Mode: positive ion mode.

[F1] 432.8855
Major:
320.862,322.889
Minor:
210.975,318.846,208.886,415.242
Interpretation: Likely inorganic or metal-containing ion. This scan alone may not settle the call. Confidence 0.78. Retention time: 951 s.

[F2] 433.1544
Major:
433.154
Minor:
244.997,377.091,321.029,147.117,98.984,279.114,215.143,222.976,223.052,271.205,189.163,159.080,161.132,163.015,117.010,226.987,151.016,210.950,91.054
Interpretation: Precursor loses C4H8 to 377.091. Small ions: 161.132 C12H17+, 147.117 C11H15+. Tentative formulas, best first: C24H27NaO4P+ 0.09. Retention time: 1136 s.

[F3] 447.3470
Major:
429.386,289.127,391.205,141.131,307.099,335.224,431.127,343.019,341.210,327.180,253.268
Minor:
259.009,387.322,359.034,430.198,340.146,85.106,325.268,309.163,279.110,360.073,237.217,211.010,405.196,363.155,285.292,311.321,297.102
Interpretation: Best ion formula, uncertain: C28H47O4+. Much of the strong signal is not assigned to this ion. Retention time: 1172 s.

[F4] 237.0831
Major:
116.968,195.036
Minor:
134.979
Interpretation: Likely calcium adduct ion: CaC8H21O3S+. Confidence 0.93. Retention time: 1194 s.

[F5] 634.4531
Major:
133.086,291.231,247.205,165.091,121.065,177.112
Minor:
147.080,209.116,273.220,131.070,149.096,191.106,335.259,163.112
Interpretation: [M+NH4]+ of C33H60O10; best candidate, uncertain: Nonoxynol-9, CCCCCCCCCc1ccc(OCCOCCOCCOCCOCCOCCOCCOCCOCCO)cc1. Class: Phenol ethers. Confidence 0.52. Retention time: 848 s.
Structure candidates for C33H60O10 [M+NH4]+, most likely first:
  Nonoxynol-9, CCCCCCCCCc1ccc(OCCOCCOCCOCCOCCOCCOCCOCCOCCO)cc1, p=0.52
  CCC(C)CCC(CC)c1ccc(OCCOCCOCCOCCOCCOCCOCCOCCOCCO)cc1, p=0.07
  CCC(C)CC(C)(CC)c1ccc(OCCOCCOCCOCCOCCOCCOCCOCCOCCO)cc1, p=0.06
  CCCCCCC(C)(C)c1ccc(OCCOCCOCCOCCOCCOCCOCCOCCOCCO)cc1, p=0.05
  not listed, p=0.30
Peaks:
  335.259: C21H35O3+
  291.231: C19H31O2+
  273.220: C19H29O+
  247.205: C17H27O+
  209.116: C12H17O3+
  191.106: C12H15O2+
  177.112: C8H17O4+
  165.091: C10H13O2+
  163.112: C11H15O+
  149.096: C10H13O+
  147.080: C10H11O+
  133.086: C6H13O3+
  131.070: C6H11O3+
  121.065: C8H9O+

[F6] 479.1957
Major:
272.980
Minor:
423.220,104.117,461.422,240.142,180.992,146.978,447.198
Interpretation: Best ion formula, uncertain: C21H37O8P2+. This scan alone may not settle the call. Much of the strong signal is not assigned to this ion. Retention time: 1202 s.

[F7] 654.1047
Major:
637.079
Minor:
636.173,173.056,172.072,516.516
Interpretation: Precursor loses NH3 to 637.079. Small ions: 173.056 C6H9N2O4+. Tentative formulas, best first: C25H24N3O18+ 0.29. Retention time: 1046 s.

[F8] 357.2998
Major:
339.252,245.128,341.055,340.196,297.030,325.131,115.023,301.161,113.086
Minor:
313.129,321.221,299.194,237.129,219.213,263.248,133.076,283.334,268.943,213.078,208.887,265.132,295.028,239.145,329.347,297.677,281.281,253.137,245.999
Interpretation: Composition C21H41O4+; not identified further. This scan alone may not settle the call. Much of the strong signal is not assigned to this ion. Retention time: 866 s.

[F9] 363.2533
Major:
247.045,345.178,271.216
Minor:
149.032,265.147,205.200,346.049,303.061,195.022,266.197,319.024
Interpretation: Best ion formula, uncertain: C22H35O4+. This scan alone may not settle the call. Much of the strong signal is not assigned to this ion. Retention time: 776 s.

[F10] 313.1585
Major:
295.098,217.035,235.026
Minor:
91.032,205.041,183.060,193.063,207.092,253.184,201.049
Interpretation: Composition C23H21O+; not identified further. This scan alone may not settle the call. Much of the strong signal is not assigned to this ion. Retention time: 883 s.

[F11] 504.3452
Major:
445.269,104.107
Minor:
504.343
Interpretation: A weak lead: LPC O-16:0, C24H52NO6P, [M+Na]+. Confidence 0.51. Retention time: 1182 s.
Peaks:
  504.343: precursor
  445.269: C21H43NaO6P+ (C3H9N lost)
  104.107: C5H14NO+

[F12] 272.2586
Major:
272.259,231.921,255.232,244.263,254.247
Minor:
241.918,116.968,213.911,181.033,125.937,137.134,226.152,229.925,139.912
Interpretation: Composition C16H34NO2+; not identified further. This scan alone may not settle the call. Confidence 0.90. Retention time: 981 s.
Peaks:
  272.259: precursor
  255.232: C16H31O2+ (NH3 lost)
  254.247: C16H32NO+ (H2O lost)
  244.263: C15H34NO+ (CO lost)

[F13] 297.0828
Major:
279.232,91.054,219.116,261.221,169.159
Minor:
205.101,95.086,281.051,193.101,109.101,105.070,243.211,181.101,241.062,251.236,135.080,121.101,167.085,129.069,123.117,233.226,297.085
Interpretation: Small ions: 135.080 C9H11O+, 129.069 C10H9+, 105.070 C8H9+, 95.086 C7H11+, 91.054 C7H7+. Often a marker: 91.054 (benzyl or tropylium); isomers are possible. Retention time: 886 s.

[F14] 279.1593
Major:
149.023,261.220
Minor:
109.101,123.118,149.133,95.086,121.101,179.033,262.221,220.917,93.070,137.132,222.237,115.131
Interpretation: C16H23O4+; most likely C16H22O4 as [M+H]+. No structure assigned. Class: Benzene and substituted derivatives. This scan alone may not settle the call. Confidence 0.92. Retention time: 1085 s.
Structure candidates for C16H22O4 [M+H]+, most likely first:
  Dibutyl phthalate, CCCCOC(=O)c1ccccc1C(=O)OCCCC, p=0.30
  Diisobutyl phthalate, CC(C)COC(=O)c1ccccc1C(=O)OCC(C)C, p=0.06
  not listed, p=0.64
Peaks:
  179.033: C9H7O4+
  149.133: C11H17+
  149.023: C8H5O3+
  137.132: C10H17+
  123.118: C9H15+
  121.101: C9H13+
  109.101: C8H13+
  95.086: C7H11+
  93.070: C7H9+

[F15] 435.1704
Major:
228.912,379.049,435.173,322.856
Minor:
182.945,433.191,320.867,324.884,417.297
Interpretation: Best ion formula, uncertain: C19H33O7P2+. This scan alone may not settle the call. Much of the strong signal is not assigned to this ion. Retention time: 1088 s.

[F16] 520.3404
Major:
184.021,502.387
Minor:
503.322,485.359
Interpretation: Best ion formula, uncertain: C26H51NO7P+. This scan alone may not settle the call. Much of the strong signal is not assigned to this ion. Retention time: 850 s.

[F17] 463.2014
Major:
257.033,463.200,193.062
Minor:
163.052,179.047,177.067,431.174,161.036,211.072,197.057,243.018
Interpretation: Tentative formulas, best first: C21H37O7P2+ 0.19. Retention time: 1176 s.

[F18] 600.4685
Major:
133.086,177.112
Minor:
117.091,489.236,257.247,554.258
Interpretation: [M+NH4]+ of C30H62O10; probably Polidocanol, CCCCCCCCCCCCOCCOCCOCCOCCOCCOCCOCCOCCOCCO or a near isomer. Class: Organooxygen compounds. Confidence 0.89. Retention time: 989 s.
Structure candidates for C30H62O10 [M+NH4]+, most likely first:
  Polidocanol, CCCCCCCCCCCCOCCOCCOCCOCCOCCOCCOCCOCCOCCO, p=0.89
  not listed, p=0.11
Peaks:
  257.247: C16H33O2+
  177.112: C8H17O4+
  133.086: C6H13O3+
  117.091: C6H13O2+

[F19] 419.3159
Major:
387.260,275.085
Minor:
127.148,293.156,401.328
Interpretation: Best ion formula, uncertain: C26H43O4+. This scan alone may not settle the call. Much of the strong signal is not assigned to this ion. Retention time: 1078 s.

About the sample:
Species: Homo sapiens
MS platform: LTQ Orbitrap Velos
Treatment: pandemic H1N1 influenza virus (Cal04)
Time: 0 h
Extract: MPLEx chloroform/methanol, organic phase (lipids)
Material: cultured lung cells, lipid extract
Method: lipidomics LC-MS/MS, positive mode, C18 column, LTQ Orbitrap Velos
Strain: Calu-3
Title: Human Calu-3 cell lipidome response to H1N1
